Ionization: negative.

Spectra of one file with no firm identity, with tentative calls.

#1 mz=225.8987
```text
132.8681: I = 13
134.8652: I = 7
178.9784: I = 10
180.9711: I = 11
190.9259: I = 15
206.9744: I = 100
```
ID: Likely inorganic or metal-containing ion.

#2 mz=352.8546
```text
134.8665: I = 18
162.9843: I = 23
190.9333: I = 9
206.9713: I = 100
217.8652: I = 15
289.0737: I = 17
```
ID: Likely inorganic or metal-containing ion.

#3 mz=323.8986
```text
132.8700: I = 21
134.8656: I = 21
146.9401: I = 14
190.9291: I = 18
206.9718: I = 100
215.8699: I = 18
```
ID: Likely inorganic or metal-containing ion.

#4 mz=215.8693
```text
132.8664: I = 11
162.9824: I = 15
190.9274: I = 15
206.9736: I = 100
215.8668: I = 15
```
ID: Likely inorganic or metal-containing ion.

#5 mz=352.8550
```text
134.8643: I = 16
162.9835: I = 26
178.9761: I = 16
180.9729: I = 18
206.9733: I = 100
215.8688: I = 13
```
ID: Likely inorganic or metal-containing ion.

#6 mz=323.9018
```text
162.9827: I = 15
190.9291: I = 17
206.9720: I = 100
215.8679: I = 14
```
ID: Likely inorganic or metal-containing ion.

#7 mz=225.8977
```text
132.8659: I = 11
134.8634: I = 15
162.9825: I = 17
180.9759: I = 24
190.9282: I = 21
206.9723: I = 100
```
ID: Likely inorganic or metal-containing ion.

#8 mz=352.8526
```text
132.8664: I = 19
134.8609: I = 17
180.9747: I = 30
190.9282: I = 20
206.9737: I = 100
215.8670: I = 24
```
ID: Likely inorganic or metal-containing ion.

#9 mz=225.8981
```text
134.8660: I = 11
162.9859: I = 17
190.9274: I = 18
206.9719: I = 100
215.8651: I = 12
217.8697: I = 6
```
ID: Likely inorganic or metal-containing ion.

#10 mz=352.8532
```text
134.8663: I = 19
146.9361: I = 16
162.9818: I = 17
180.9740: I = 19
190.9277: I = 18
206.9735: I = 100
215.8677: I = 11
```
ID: Likely inorganic or metal-containing ion.

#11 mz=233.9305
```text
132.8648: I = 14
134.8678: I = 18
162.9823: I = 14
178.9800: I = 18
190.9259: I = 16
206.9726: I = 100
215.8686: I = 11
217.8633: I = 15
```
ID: Likely inorganic or metal-containing ion.

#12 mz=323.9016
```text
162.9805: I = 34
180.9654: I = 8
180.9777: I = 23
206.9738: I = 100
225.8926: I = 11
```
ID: Likely inorganic or metal-containing ion.

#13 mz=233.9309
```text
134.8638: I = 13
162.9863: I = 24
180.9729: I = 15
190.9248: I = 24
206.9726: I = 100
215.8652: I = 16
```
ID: Likely inorganic or metal-containing ion.

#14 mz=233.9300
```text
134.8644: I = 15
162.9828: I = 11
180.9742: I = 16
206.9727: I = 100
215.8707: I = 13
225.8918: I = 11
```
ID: Likely inorganic or metal-containing ion.

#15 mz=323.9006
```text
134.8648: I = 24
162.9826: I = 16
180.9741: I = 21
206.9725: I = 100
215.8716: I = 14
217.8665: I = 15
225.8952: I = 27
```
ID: Likely inorganic or metal-containing ion.

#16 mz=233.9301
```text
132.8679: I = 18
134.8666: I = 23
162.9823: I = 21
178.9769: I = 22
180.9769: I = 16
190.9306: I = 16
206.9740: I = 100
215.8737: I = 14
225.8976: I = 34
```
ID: Likely inorganic or metal-containing ion.

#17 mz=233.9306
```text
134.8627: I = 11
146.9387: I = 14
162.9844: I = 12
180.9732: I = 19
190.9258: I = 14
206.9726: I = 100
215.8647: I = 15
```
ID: Likely inorganic or metal-containing ion.

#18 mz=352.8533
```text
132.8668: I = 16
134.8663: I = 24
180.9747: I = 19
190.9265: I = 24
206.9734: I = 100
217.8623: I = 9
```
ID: Likely inorganic or metal-containing ion.

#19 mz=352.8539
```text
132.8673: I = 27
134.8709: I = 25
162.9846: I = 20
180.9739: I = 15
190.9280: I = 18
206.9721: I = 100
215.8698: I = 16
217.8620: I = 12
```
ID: Likely inorganic or metal-containing ion.

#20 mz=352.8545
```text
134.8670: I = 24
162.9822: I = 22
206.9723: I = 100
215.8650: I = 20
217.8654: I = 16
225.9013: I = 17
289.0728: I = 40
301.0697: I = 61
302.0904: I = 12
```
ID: Likely inorganic or metal-containing ion.

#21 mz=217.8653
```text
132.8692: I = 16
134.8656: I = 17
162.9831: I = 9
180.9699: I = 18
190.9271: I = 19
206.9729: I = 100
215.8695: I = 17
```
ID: Likely inorganic or metal-containing ion.

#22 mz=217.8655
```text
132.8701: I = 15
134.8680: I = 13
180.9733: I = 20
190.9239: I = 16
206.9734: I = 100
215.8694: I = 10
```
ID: Likely inorganic or metal-containing ion.

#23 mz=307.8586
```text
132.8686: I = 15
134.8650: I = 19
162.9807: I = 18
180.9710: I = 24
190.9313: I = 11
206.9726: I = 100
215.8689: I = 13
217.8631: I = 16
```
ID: Likely inorganic or metal-containing ion.

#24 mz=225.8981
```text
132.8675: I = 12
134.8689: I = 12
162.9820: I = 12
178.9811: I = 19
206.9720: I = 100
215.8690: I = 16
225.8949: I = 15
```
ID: Likely inorganic or metal-containing ion.

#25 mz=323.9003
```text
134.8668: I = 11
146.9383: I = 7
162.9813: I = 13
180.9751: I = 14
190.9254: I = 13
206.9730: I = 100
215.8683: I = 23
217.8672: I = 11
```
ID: Likely inorganic or metal-containing ion.

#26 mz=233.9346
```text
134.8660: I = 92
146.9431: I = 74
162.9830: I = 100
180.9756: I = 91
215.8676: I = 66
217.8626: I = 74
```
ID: Likely inorganic or metal-containing ion.

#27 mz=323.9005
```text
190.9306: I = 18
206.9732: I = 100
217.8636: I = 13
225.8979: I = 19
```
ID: Likely inorganic or metal-containing ion.

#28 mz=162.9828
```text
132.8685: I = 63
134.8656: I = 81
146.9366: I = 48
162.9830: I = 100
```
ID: Likely inorganic or metal-containing ion.

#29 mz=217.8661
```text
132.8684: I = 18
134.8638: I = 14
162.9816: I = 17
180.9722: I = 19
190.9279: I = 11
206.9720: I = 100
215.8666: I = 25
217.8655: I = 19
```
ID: Likely inorganic or metal-containing ion.

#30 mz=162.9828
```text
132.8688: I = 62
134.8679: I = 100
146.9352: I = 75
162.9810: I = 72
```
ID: Likely inorganic or metal-containing ion.
